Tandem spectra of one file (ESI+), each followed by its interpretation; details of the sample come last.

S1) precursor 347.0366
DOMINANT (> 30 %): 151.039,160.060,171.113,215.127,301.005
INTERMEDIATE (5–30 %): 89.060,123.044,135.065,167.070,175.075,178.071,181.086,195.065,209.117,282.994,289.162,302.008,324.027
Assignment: Likely calcium adduct ion: CaC14H15N2O4S+. Estimated probability 0.50. RT 2.3 min.

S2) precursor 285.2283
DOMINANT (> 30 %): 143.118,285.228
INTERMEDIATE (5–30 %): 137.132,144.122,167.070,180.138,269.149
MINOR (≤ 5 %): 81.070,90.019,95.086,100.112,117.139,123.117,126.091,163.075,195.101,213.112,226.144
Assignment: Possibly a dimer of the ion at 143.118. Formula candidates: C14H29N4O2+ (score 0.21, explains 69%). Small ions: 137.132 C10H17+. RT 2.3 min.

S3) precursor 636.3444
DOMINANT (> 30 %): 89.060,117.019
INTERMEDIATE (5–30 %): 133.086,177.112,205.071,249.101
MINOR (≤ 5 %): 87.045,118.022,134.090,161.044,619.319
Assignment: Formula candidates: C26H54NO16+ (score 0.43, explains 83%). Small ions: 117.019 C4H5O4+, 89.060 C4H9O2+. RT 2.3 min.

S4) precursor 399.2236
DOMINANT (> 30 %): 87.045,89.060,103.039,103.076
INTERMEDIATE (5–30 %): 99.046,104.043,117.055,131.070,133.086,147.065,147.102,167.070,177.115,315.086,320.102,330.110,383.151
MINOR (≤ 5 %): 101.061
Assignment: Formula candidates: C17H35O10+ (score 0.23, explains 69%); C18H31N4O6+ (score 0.19, explains 74%). Small ions: 131.070 C6H11O3+, 117.055 C5H9O3+, 103.076 C5H11O2+, 103.039 C4H7O3+, 89.060 C4H9O2+, 87.045 C4H7O2+. RT 2.4 min.

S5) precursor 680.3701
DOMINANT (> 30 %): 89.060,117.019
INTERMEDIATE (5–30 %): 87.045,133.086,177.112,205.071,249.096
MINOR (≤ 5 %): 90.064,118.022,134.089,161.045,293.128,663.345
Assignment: Small ions: 117.019 C4H5O4+, 89.060 C4H9O2+, 87.045 C4H7O2+. RT 2.4 min.

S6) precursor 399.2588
DOMINANT (> 30 %): 87.045 [C4H7O2+],89.060 [C4H9O2+],103.039 [C4H7O3+],133.086
INTERMEDIATE (5–30 %): 101.060 [C5H9O2+],103.076 [C5H11O2+],117.055 [C5H9O3+],131.070 [C6H11O3+],145.133,147.102 [C7H15O3+],175.097 [C8H15O4+],177.112
MINOR (≤ 5 %): 90.064,95.050 [C6H7O+],99.044 [C5H7O2+],109.065,147.067,266.149
Assignment: Ion C18H39O9+, likely [M+H]+ of C18H38O9; structure open. Estimated probability 0.88. RT 2.5 min.

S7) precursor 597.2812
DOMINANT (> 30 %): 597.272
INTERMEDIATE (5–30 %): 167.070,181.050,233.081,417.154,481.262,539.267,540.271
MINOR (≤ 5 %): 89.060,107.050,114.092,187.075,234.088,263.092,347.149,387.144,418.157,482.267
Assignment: Formula candidates: C32H41N2O9+ (score 0.25, explains 91%). Small ions: 114.092 C6H12NO+, 107.050 C7H7O+, 89.060 C4H9O2+. RT 2.5 min.

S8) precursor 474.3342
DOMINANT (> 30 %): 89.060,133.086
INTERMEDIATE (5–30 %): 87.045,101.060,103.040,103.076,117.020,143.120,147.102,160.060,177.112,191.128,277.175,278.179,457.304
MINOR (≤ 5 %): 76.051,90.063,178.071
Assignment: Small ions: 103.076 C5H11O2+, 101.060 C5H9O2+, 89.060 C4H9O2+, 87.045 C4H7O2+. RT 2.7 min.

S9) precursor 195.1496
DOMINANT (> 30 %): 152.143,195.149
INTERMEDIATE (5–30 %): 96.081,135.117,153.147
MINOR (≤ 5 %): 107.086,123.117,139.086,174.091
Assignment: Formula candidates: C11H19N2O+ (score 0.78, explains 82%). If right, neutral C11H18N2O, [M+H]+. If C11H19N2O+: peaks explained: 152.143 C10H18N+, 135.117 C10H15+, 96.081 C6H10N+. Losses from the precursor: HNCO to 152.143. RT 2.9 min.

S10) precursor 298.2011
DOMINANT (> 30 %): 175.148 [C13H19+ loss of C3H9NO4],193.159 [C13H21O+ loss of C3H7NO3]
INTERMEDIATE (5–30 %): 81.070 [C6H9+],83.050 [C5H7O+],83.086 [C6H11+],88.040 [C3H6NO2+],93.070 [C7H9+],95.087,97.065 [C6H9O+],97.103,106.050 [C3H8NO3+ loss of C13H20O],107.086 [C8H11+ loss of C8H17NO4],111.044 [C6H7O2+ loss of C10H21NO2],111.081 [C7H11O+ loss of C9H17NO3],133.101,147.117 [C11H15+ loss of C5H13NO4],176.151,236.164 [C14H22NO2+ loss of C2H6O2]
Assignment: Best ion formula, uncertain: C16H28NO4+. Estimated probability 0.84. RT 3.5 min.

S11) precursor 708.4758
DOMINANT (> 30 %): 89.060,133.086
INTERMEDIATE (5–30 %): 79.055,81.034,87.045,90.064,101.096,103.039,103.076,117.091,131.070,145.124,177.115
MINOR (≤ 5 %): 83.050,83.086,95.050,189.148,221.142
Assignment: Small ions: 131.070 C6H11O3+, 117.091 C6H13O2+, 103.076 C5H11O2+, 103.039 C4H7O3+, 101.096 C6H13O+, 89.060 C4H9O2+, 87.045 C4H7O2+, 81.034 C5H5O+, 79.055 C6H7+. RT 3.6 min.

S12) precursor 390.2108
DOMINANT (> 30 %): 144.065 [C6H10NO3+],149.023 [C8H5O3+]
INTERMEDIATE (5–30 %): 82.066 [C5H8N+],83.086 [C6H11+],89.060 [C4H9O2+],100.076 [C5H10NO+],101.060 [C5H9O2+],111.044 [C6H7O2+],111.081 [C7H11O+],125.096 [C8H13O+],129.055 [C6H9O3+],147.065 [C6H11O4+],167.034 [C8H7O4+],175.097 [C8H15O4+],189.112 [C9H17O4+],229.143,245.138,373.223
Assignment: Ion C18H32NO8+, likely [M+H]+ of C18H31NO8; structure open. Estimated probability 0.80. RT 3.6 min.

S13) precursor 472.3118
DOMINANT (> 30 %): 89.060 [C4H9O2+],133.086
INTERMEDIATE (5–30 %): 80.056,83.086 [C6H11+],87.045 [C4H7O2+],101.060 [C5H9O2+],101.096 [C6H13O+],103.039 [C4H7O3+],103.076 [C5H11O2+],107.086 [C8H11+],117.091 [C6H13O2+],125.096 [C8H13O+],131.107 [C7H15O2+],145.122 [C8H17O2+],175.133 [C9H19O3+],177.112,189.149 [C10H21O3+],391.246
Assignment: Ion C21H46NO10+, likely [M+NH4]+ of C21H42O10; structure open. Estimated probability 0.77. RT 3.7 min.
Possible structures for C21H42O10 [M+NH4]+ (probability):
CCCCOCCOCCOCCOCCOCCOCCOCCOCC(=O)OC (11%)
CCCCOCCOCCOCCOCCOCCOCCOCCOCCC(=O)O (7%)
not listed (82%)

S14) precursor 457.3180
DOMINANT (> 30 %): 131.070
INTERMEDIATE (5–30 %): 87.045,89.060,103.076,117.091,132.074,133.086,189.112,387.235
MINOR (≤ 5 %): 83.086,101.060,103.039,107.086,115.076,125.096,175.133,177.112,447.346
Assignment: Formula candidates: C25H45O7+ (score 0.17, explains 86%). Small ions: 131.070 C6H11O3+, 117.091 C6H13O2+, 103.076 C5H11O2+, 89.060 C4H9O2+, 87.045 C4H7O2+. RT 3.7 min.

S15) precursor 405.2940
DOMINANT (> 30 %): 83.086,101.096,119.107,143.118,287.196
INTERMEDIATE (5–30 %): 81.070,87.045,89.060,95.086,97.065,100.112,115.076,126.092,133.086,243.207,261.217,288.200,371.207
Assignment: Small ions: 126.092 C7H12NO+, 119.107 C6H15O2+, 115.076 C6H11O2+, 101.096 C6H13O+, 100.112 C6H14N+, 97.065 C6H9O+, 95.086 C7H11+, 89.060 C4H9O2+, 87.045 C4H7O2+, 83.086 C6H11+, 81.070 C6H9+. RT 3.7 min.

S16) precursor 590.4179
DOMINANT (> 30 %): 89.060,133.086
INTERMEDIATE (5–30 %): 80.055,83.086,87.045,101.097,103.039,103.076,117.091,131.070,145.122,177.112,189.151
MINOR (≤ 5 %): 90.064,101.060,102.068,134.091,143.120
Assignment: Formula candidates: C31H61NO7P+ (score 0.51, explains 84%). If right, neutral C31H60NO7P, [M+H]+. If C31H61NO7P+: peaks explained: 145.122 C8H17O2+, 131.070 C6H11O3+, 117.091 C6H13O2+, 103.076 C5H11O2+, 103.039 C4H7O3+, 101.097 C6H13O+, 101.060 C5H9O2+, 87.045 C4H7O2+, 83.086 C6H11+. RT 3.7 min.

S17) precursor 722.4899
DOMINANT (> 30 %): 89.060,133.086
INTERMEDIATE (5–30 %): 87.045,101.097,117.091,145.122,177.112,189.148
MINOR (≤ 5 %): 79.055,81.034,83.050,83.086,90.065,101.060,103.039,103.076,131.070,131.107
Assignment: Small ions: 117.091 C6H13O2+, 101.097 C6H13O+, 89.060 C4H9O2+, 87.045 C4H7O2+. RT 3.8 min.

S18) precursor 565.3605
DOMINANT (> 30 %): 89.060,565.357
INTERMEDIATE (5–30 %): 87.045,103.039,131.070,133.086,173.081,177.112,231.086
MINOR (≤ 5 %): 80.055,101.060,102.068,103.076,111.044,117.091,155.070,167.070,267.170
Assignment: Formula candidates: C27H54N2O8P+ (score 0.28, explains 93%); C28H53O11+ (score 0.11, explains 90%). Small ions: 155.070 C8H11O3+, 131.070 C6H11O3+, 117.091 C6H13O2+, 111.044 C6H7O2+, 103.076 C5H11O2+, 103.039 C4H7O3+, 101.060 C5H9O2+, 89.060 C4H9O2+, 87.045 C4H7O2+. RT 3.8 min.

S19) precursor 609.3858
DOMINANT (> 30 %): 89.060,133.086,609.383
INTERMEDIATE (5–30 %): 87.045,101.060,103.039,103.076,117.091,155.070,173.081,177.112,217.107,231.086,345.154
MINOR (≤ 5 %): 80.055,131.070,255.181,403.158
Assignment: Formula candidates: C31H53N4O8+ (score 0.10, explains 91%). Small ions: 117.091 C6H13O2+, 103.076 C5H11O2+, 103.039 C4H7O3+, 101.060 C5H9O2+, 89.060 C4H9O2+, 87.045 C4H7O2+. RT 3.9 min.

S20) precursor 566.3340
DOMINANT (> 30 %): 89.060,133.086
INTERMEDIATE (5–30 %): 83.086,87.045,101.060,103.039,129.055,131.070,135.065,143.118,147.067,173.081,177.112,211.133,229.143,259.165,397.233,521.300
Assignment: Small ions: 147.067 C7H7N4+, 131.070 C6H11O3+, 129.055 C6H9O3+, 103.039 C4H7O3+, 101.060 C5H9O2+, 89.060 C4H9O2+, 87.045 C4H7O2+, 83.086 C6H11+. RT 3.9 min.

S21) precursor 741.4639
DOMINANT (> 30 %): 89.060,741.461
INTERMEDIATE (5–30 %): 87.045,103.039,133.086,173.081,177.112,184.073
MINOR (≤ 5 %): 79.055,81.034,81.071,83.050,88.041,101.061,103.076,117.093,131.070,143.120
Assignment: Formula candidates: C36H69O15+ (score 0.53, explains 71%). If right, neutral C36H68O15, [M+H]+. If C36H69O15+: main product ions: 173.081 C8H13O4+, 131.070 C6H11O3+, 103.076 C5H11O2+, 103.039 C4H7O3+, 89.060 C4H9O2+, 87.045 C4H7O2+, 83.050 C5H7O+, 81.034 C5H5O+, 79.055 C6H7+. RT 3.9 min.

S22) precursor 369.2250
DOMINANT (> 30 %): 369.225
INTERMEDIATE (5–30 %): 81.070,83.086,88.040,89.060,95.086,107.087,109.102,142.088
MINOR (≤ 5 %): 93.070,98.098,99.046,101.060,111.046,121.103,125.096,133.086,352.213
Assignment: The ion is C18H34NaO6+. Another ion of the same compound would help confirm this. RT 4.0 min.

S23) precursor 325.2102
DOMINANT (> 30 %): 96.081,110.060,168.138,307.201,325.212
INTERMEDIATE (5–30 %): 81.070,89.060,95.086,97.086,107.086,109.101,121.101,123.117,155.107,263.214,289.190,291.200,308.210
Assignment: Formula candidates: C15H30N2NaO4+ (score 0.09, explains 80%). Losses from the precursor: H2O to 307.201. Small ions: 123.117 C9H15+, 121.101 C9H13+, 110.060 C6H8NO+, 109.101 C8H13+, 107.086 C8H11+, 96.081 C6H10N+, 95.086 C7H11+, 89.060 C4H9O2+, 81.070 C6H9+. RT 4.2 min.

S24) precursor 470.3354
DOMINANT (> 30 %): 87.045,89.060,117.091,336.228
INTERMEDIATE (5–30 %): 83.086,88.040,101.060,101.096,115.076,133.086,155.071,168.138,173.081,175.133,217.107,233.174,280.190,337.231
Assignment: Small ions: 155.071 C8H11O3+, 117.091 C6H13O2+, 115.076 C6H11O2+, 101.096 C6H13O+, 101.060 C5H9O2+, 89.060 C4H9O2+, 88.040 C3H6NO2+, 87.045 C4H7O2+, 83.086 C6H11+. RT 4.3 min.

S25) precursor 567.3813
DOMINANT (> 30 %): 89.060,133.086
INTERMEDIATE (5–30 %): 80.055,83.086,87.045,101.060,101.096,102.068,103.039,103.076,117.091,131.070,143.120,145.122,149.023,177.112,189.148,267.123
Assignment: Small ions: 131.070 C6H11O3+, 117.091 C6H13O2+, 103.076 C5H11O2+, 103.039 C4H7O3+, 101.096 C6H13O+, 101.060 C5H9O2+, 89.060 C4H9O2+, 87.045 C4H7O2+, 83.086 C6H11+. RT 4.3 min.

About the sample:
Species: Homo sapiens
Acquired on: Q Exactive
Study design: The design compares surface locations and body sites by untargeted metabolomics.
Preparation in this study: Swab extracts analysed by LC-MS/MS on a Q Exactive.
Sample: material: skin swab
Dataset: MS Human habitat Group 3
